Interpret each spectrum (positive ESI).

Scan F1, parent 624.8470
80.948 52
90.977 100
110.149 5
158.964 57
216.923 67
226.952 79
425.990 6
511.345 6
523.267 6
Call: Likely inorganic or metal-containing ion. Confidence 0.80. tR 489 s.

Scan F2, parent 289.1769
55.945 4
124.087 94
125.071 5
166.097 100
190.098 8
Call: C14H21N6O+; most likely C14H20N6O as [M+H]+. No structure assigned. This scan alone may not settle the call. Confidence 0.82. tR 488 s.
Assigned peaks: 124.087: C6H10N3+ (C8H11N3O lost); 125.071: C6H9N2O+ (C8H12N4 lost); 166.097: C8H12N3O+ (C6H9N3 lost); 190.098: C10H12N3O+ (C4H9N3 lost)

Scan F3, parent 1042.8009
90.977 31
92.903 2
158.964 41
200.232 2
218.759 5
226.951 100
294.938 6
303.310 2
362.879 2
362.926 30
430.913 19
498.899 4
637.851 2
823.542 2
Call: Reads as salt cluster ion (C15H11O26F6Na14+). Confidence 0.90. tR 489 s.

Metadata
Organisms in the study include: Botrytis cinerea, Bacillus subtilis
Acquired on: Q Exactive HF
Study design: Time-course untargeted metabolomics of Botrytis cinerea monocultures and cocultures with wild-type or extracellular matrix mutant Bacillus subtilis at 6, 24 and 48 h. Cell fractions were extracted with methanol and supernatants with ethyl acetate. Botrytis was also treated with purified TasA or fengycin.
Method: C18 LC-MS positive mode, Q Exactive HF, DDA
Dataset: Botrytis-Bacillus - Interaction
Repository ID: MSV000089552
